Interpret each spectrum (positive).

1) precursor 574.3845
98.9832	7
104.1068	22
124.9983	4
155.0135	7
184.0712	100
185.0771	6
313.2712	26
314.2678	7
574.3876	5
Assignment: Ion formula probably C30H57NO7P+. A better scan would help confirm this. Elutes at 429 s.

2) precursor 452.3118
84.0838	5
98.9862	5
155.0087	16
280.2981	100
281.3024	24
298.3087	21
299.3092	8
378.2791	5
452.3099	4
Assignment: Ion formula C22H47NO6P+; adduct and structure open. A better scan would help confirm this. Elutes at 423 s.

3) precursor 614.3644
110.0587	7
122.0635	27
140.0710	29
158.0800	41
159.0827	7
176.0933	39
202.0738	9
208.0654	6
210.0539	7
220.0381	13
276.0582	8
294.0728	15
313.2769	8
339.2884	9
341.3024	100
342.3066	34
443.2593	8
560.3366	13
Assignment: Mass differences fit 3 H2O to 560.3366. Ion formula probably C28H57NO11P+. Another ion of the same compound would help confirm this. Elutes at 424 s.

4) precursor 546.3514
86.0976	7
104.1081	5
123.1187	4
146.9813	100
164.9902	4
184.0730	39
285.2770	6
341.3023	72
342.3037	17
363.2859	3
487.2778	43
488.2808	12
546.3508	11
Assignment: Fragment formulas: 487.2778 C23H45NaO7P+, 146.9813 C2H5NaO4P+. Likely the lipid LPC 18:0 (C26H54NO7P, [M+Na]+). Elutes at 426 s.

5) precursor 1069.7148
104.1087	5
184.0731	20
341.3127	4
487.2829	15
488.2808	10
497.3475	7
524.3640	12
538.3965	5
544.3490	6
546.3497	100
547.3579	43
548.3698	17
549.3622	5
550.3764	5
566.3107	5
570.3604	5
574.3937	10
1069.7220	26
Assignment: Ion formula C52H108N2NaO14P2+; adduct and structure open. Another ion of the same compound would help confirm this. Some main peaks are unassigned, so the spectrum may be mixed. Elutes at 427 s.

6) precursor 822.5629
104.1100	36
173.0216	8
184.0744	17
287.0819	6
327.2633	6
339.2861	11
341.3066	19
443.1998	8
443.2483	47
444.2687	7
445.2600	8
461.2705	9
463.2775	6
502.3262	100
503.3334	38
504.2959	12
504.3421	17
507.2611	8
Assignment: A weak lead: PC 38:6;O, C46H80NO9P, [M+H]+. Elutes at 423 s.

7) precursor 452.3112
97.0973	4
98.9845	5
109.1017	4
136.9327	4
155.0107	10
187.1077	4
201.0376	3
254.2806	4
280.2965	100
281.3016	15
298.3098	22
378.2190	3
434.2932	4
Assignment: Ion formula probably C22H47NO6P+. A better scan would help confirm this. Elutes at 417 s.

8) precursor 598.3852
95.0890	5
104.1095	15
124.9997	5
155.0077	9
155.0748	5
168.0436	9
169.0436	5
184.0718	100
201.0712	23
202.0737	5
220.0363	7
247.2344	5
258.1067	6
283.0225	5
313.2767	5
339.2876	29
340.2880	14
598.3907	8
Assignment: Ion formula probably C32H57NO7P+. A better scan would help confirm this. Elutes at 422 s.

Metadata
Sample origin: Mus musculus
Acquired on: maXis 4G
Preparation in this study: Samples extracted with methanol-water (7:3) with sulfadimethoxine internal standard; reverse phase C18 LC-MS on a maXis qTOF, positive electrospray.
Material: stomach
Treatment: glycocholic acid gavage
Extract: methanol-water (7:3)
Dataset: Bile acids gavage experiment
Repository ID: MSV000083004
